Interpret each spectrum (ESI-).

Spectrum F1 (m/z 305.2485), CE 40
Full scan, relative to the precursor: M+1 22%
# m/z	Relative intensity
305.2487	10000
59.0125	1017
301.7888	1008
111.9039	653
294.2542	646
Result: Best ion formula, uncertain: C20H33O2-. RT = 5.6 min

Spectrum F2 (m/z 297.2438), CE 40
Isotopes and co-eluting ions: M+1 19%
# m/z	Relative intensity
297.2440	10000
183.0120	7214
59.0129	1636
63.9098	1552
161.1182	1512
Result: Ion formula C18H33O3-; adduct and structure open. RT = 5.6 min

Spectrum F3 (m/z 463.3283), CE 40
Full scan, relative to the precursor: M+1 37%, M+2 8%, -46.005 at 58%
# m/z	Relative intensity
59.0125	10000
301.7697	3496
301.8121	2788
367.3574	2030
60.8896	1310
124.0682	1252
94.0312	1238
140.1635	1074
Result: Best ion formula, uncertain: C24H47O8-. This scan alone may not settle the call. Some main peaks are unassigned, so the spectrum may be mixed. RT = 5.6 min

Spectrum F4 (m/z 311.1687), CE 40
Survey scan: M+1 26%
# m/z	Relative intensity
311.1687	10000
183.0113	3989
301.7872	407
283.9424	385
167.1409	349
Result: Best ion formula, uncertain: C17H27O3S-. (p = 0.67). RT = 5.6 min.
Peak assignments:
183.0113 C8H7O3S- (C9H20 lost)
311.1687 C17H27O3S- (precursor)
Candidates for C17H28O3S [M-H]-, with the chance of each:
C11-LAS, CCCCCCC(CCCC)c1ccc(S(=O)(=O)O)cc1: 18%
4-undecan-3-ylbenzenesulfonic acid, CCCCCCCCC(CC)c1ccc(S(=O)(=O)O)cc1: 8%
4-undecylbenzenesulfonic acid, CCCCCCCCCCCc1ccc(S(=O)(=O)O)cc1: 4%
not listed: 70%

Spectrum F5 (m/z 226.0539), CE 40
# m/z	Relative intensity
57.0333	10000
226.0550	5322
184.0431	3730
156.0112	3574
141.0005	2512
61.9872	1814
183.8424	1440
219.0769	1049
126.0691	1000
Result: Ion formula C10H12NO3S-; adduct and structure open. This scan alone may not settle the call. RT = 5.6 min

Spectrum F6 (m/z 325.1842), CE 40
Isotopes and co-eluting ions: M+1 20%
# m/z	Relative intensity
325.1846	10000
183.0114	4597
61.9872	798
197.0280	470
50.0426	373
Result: Best ion formula, uncertain: C18H29O3S-. Class: Benzene and substituted derivatives. (p = 0.89). RT = 5.7 min.
Peak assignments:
183.0114 C8H7O3S- (C10H22 lost)
197.0280 C9H9O3S- (C9H20 lost)
325.1846 C18H29O3S- (precursor)

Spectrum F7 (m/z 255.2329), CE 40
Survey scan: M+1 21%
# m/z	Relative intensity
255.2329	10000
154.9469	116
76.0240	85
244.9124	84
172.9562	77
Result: Best ion formula, uncertain: C16H31O2-. RT = 5.6 min

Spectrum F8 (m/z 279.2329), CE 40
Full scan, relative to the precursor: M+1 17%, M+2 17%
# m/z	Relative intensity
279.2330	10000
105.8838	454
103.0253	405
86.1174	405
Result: Best ion formula, uncertain: C18H31O2-. RT = 5.6 min

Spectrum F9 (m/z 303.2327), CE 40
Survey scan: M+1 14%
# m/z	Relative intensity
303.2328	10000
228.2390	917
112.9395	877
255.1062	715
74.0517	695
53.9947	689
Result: Ion formula C20H31O2-; adduct and structure open. This scan alone may not settle the call. RT = 5.6 min

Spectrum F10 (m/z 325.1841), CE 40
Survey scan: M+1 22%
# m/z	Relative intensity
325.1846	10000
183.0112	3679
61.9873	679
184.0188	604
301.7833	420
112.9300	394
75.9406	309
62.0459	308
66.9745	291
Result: Best ion formula, uncertain: C18H29O3S-. Class: Benzene and substituted derivatives. This scan alone may not settle the call. (p = 0.88). RT = 5.6 min.
Peak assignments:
183.0112 C8H7O3S- (C10H22 lost)
325.1846 C18H29O3S- (precursor)

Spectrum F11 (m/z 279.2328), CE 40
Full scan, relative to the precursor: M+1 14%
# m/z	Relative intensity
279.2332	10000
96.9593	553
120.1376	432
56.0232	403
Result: Best ion formula, uncertain: C18H31O2-. RT = 5.6 min

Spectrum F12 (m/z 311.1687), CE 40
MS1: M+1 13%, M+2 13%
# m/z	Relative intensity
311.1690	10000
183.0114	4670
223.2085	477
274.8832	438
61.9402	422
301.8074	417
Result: Ion C17H27O3S-, likely [M-H]- of C17H28O3S; structure open. Class: Benzene and substituted derivatives. (p = 0.74). RT = 5.6 min.
Peak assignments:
183.0114 C8H7O3S- (C9H20 lost)
311.1690 C17H27O3S- (precursor)
Candidates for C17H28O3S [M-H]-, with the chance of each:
C11-LAS, CCCCCCC(CCCC)c1ccc(S(=O)(=O)O)cc1: 28%
4-undecan-3-ylbenzenesulfonic acid, CCCCCCCCC(CC)c1ccc(S(=O)(=O)O)cc1: 10%
4-undecylbenzenesulfonic acid, CCCCCCCCCCCc1ccc(S(=O)(=O)O)cc1: 3%
not listed: 59%

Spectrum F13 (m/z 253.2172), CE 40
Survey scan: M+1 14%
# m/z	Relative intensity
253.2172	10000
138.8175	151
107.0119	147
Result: Best ion formula, uncertain: C16H29O2-. This scan alone may not settle the call. RT = 5.6 min

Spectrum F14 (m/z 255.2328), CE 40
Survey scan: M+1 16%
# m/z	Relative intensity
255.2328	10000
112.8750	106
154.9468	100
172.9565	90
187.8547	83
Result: Best ion formula, uncertain: C16H31O2-. RT = 5.6 min

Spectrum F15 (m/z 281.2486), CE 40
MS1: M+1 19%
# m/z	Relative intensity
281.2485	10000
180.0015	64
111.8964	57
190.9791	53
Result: Best ion formula, uncertain: C18H33O2-. RT = 5.6 min

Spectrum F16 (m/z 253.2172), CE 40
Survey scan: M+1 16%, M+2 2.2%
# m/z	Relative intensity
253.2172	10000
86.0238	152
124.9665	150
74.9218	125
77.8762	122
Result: Best ion formula, uncertain: C16H29O2-. RT = 5.7 min

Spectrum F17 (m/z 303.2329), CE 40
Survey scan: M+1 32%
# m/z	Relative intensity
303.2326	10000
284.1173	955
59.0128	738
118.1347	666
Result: Ion formula C20H31O2-; adduct and structure open. This scan alone may not settle the call. RT = 5.6 min

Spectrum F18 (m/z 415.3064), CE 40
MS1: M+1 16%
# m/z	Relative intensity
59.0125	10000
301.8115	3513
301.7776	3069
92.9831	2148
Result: Best ion formula, uncertain: C23H43O6-. This scan alone may not settle the call. RT = 5.6 min

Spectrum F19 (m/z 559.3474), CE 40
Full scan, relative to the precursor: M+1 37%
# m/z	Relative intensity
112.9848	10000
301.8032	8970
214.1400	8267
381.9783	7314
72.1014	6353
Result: Best ion formula, uncertain: C27H52NaO10-. This ion alone may not settle the call. Some main peaks are unassigned, so the spectrum may be mixed. RT = 5.5 min

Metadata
Mass spectrometer: Thermo Q Exactive HF hybrid Orbitrap
Study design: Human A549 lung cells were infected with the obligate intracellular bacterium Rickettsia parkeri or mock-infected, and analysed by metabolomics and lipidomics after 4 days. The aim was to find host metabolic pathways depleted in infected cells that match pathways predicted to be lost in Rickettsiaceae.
Run type: blank
Data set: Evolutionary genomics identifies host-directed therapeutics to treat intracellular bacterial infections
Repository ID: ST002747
